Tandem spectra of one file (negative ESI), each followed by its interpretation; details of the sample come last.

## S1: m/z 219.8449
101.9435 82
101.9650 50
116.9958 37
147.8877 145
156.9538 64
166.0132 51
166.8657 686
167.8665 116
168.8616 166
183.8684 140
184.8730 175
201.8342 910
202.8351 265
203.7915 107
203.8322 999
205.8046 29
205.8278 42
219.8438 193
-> Reads as inorganic or metal-containing ion. Estimated probability 0.80. Retention time: 99 s. CE 15.

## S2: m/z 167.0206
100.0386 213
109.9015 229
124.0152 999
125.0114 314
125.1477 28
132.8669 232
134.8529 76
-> Neutral losses: C2H2O to 125.0114, HNCO to 124.0152. No formula scored well. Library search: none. Retention time: 116 s. CE 10.9.

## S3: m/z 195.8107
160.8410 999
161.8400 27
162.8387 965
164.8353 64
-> Reads as inorganic or metal-containing ion. Estimated probability 0.80. Retention time: 125 s. CE 13.2.

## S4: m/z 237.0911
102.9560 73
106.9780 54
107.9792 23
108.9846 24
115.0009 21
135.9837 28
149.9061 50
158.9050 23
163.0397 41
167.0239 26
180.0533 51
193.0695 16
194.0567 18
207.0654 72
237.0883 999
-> Tentative composition C8H17N2O4S-. A better scan would help confirm this. Retention time: 85 s. CE 16.5.

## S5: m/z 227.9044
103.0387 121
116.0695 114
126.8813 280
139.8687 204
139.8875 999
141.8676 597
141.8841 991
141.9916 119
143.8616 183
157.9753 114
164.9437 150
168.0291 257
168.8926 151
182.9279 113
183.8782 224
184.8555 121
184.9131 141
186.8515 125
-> Reads as inorganic or metal-containing ion. A better scan would help confirm this. Estimated probability 0.78. Retention time: 129 s. CE 16.

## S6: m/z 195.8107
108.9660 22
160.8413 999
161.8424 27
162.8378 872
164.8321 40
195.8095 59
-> Reads as inorganic or metal-containing ion. Estimated probability 0.80. Retention time: 147 s. CE 13.2.

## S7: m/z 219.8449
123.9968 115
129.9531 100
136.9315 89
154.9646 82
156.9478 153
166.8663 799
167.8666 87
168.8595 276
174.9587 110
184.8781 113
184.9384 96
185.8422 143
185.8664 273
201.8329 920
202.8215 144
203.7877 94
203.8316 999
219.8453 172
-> Reads as inorganic or metal-containing ion. Estimated probability 0.80. Retention time: 130 s. CE 15.

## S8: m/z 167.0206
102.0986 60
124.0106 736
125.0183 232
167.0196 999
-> Composition C5H3N4O3-; not identified further. A better scan would help confirm this. Retention time: 89 s. CE 10.9.

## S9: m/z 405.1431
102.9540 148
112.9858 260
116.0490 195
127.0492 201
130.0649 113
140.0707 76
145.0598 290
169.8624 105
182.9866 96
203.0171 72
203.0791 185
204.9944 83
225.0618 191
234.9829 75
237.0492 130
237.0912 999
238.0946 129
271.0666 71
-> No formula scored well. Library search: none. Retention time: 78 s. CE 30.

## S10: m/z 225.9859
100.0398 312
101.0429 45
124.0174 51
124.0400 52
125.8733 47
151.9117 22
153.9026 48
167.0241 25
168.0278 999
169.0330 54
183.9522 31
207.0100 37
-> No formula scored well. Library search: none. Retention time: 108 s. CE 16.

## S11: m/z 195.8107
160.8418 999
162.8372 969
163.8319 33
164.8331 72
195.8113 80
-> Reads as inorganic or metal-containing ion. Estimated probability 0.80. Retention time: 116 s. CE 13.2.

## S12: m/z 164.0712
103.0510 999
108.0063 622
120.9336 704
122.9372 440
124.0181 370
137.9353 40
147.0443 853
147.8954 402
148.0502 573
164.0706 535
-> Composition C9H10NO2-; not identified further. Much of the strong signal is not assigned to this ion. Retention time: 77 s. CE 11.

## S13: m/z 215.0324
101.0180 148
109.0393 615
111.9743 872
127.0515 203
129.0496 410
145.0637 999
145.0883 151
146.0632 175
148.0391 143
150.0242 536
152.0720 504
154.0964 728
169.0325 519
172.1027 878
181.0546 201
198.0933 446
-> No formula scored well. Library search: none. Retention time: 72 s. CE 15.

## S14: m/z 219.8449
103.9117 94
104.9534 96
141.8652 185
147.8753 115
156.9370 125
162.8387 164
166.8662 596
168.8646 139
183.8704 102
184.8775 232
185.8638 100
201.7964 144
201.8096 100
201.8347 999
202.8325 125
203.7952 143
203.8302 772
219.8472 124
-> Reads as inorganic or metal-containing ion. Estimated probability 0.80. Retention time: 153 s. CE 15.

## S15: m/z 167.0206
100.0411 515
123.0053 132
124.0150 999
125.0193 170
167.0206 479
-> Tentatively Uric acid, O=c1[nH]c(=O)c2[nH]c(O)nc2[nH]1 (C5H4N4O3, [M-H]-). Estimated probability 0.62. Retention time: 107 s. CE 10.9.
Annotated peaks: m/z 124.0150 C4H2N3O2- (HNCO lost); m/z 167.0206 C5H3N4O3- precursor
Ranked candidates for C5H4N4O3 [M-H]-: Uric acid, O=c1[nH]c(=O)c2[nH]c(O)nc2[nH]1: 62%; 7-oxido-3,7-dihydropurin-7-ium-2,6-dione, O=c1[nH]c2c(c(=O)[nH]1)[NH+]([O-])C=N2: 4%; 2,4-dihydro-1H-pyrazolo[4,3-d]pyrimidine-3,5,7-trione, O=c1[nH]c(=O)c2[nH][nH]c(=O)c2[nH]1: 4%; 9-hydroxy-3H-purine-2,6-dione, O=c1[nH]c(=O)c2ncn(O)c2[nH]1: 3%; not listed: 27%

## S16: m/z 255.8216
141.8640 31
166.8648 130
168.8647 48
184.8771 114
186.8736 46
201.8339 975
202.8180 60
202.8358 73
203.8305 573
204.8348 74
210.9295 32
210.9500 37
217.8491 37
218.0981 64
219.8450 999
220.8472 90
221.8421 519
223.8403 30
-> Reads as inorganic or metal-containing ion. Estimated probability 0.80. Retention time: 113 s. CE 18.

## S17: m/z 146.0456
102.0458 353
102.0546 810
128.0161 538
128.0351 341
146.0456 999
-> Likely glutamic acid, NC(CCC(=O)O)C(=O)O (C5H9NO4, [M-H]-). Estimated probability 0.76. Retention time: 116 s. CE 9.
Annotated peaks: m/z 102.0546 C4H8NO2- (CO2 lost); m/z 128.0351 C5H6NO3- (H2O lost); m/z 146.0456 C5H8NO4- precursor
Ranked candidates for C5H9NO4 [M-H]-: glutamic acid, NC(CCC(=O)O)C(=O)O: 76%; not listed: 24%

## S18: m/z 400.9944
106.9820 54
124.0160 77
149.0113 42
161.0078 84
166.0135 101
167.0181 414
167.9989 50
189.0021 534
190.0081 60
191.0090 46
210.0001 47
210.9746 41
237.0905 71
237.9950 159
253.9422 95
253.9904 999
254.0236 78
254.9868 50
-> Tentative composition C10H5N6O12-. Estimated probability 0.51. Retention time: 95 s. CE 30.
Annotated peaks: m/z 166.0135 C7H4NO4-

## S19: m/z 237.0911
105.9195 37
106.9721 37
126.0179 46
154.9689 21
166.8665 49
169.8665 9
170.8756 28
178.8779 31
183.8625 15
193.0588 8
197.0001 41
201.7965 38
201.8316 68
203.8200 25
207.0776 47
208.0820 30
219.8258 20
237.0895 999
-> Tentative composition C8H17N2O4S-. A better scan would help confirm this. Retention time: 95 s. CE 16.5.

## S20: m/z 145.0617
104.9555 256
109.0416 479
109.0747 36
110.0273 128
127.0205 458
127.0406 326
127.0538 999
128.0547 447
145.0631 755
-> Neutral losses: 2 H2O to 109.0416. No formula scored well. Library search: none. Retention time: 75 s. CE 9.

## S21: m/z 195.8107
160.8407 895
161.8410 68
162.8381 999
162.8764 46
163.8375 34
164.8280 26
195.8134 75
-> Reads as inorganic or metal-containing ion. Estimated probability 0.80. Retention time: 104 s. CE 13.2.

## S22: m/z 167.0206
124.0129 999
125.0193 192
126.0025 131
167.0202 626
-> Composition C5H3N4O3-; not identified further. A better scan would help confirm this. Much of the strong signal is not assigned to this ion. Retention time: 99 s. CE 10.9.

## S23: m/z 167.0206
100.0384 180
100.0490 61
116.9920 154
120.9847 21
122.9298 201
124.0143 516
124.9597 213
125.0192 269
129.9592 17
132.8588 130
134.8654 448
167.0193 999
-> Tentative composition C5H3N4O3-. A better scan would help confirm this. Retention time: 126 s. CE 10.9.

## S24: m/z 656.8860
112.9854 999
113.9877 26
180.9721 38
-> Reads as inorganic or metal-containing ion. Estimated probability 0.80. Retention time: 57 s. CE 50.

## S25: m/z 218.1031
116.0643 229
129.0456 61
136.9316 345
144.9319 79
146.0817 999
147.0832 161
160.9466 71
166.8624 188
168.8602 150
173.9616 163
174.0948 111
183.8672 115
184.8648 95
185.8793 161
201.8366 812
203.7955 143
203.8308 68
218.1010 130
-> Tentative composition C9H16NO5-. A better scan would help confirm this. Much of the strong signal is not assigned to this ion. Retention time: 115 s. CE 15.

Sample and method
Species: Homo sapiens
Instrument: Agilent 6550 QTOF
Material: follicular fluid
Method: HILIC negative mode
Clinical group: unexplained infertility
Sample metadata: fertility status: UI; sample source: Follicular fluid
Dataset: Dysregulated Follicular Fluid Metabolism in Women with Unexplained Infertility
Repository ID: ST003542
